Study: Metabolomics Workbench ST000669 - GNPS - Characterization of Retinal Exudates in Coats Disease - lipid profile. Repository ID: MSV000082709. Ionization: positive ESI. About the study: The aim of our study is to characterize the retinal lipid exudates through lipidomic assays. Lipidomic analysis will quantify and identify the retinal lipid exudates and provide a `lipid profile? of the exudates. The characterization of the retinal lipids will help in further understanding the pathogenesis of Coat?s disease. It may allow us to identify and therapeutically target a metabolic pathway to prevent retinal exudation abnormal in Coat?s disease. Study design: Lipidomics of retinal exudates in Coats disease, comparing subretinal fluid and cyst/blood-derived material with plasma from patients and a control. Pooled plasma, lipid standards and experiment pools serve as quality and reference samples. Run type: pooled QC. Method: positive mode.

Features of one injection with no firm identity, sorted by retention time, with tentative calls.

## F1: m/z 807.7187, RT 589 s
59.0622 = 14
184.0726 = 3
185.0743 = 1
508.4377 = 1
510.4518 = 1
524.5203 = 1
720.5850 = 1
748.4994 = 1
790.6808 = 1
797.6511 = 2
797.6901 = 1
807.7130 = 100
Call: The ion is C49H95N2O6+. This ion alone may not settle the call.

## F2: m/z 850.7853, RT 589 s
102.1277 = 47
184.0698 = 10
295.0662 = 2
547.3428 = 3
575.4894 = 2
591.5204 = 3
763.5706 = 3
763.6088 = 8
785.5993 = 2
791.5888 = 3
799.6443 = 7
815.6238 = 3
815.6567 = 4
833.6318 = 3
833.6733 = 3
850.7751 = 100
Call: Ion formula probably C53H104NO6+.
Assigned peaks: 102.1277 = C6H16N+; 850.7751 = C53H104NO6+ precursor

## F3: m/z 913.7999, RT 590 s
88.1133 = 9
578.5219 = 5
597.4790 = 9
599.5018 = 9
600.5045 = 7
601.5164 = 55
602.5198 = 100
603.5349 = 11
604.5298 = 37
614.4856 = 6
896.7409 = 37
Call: The ion is C58H106NO6+. What was isolated is the M+1 isotope of that ion.

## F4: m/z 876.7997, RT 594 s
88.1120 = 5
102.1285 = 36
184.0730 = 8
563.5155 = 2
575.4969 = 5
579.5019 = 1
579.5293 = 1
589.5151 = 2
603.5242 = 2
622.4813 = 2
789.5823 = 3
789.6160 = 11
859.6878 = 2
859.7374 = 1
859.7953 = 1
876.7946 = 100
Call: Ion formula probably C55H106NO6+.
Assigned peaks: 184.0730 = C9H12O4+•; 589.5151 = C38H69O4+; 876.7946 = C55H106NO6+ precursor

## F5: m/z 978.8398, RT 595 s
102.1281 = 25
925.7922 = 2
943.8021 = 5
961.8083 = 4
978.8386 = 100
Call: Neutral losses: H2O + NH3 to 943.8021. Fragments with one fitting formula: 102.1281 C6H16N+. No formula scored well. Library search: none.

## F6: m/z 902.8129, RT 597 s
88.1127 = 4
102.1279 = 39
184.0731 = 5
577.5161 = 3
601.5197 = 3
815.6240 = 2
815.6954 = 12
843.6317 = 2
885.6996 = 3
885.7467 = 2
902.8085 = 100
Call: Ion formula probably C57H108NO6+.
Assigned peaks: 184.0731 = C9H12O4+•; 577.5161 = C37H69O4+; 601.5197 = C39H69O4+; 902.8085 = C57H108NO6+ precursor

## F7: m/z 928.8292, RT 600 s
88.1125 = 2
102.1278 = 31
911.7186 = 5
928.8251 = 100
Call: Fragments with one fitting formula: 102.1278 C6H16N+, 88.1125 C5H14N+. No formula scored well. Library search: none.

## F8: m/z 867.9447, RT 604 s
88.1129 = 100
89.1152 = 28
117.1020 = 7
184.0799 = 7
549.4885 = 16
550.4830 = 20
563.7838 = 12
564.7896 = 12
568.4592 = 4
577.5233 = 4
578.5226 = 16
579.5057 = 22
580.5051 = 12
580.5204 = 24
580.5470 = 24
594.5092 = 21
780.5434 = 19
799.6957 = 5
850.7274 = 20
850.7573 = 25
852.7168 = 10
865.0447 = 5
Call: Fragments with one fitting formula: 117.1020 C5H13N2O+, 88.1129 C5H14N+. No formula scored well. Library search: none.
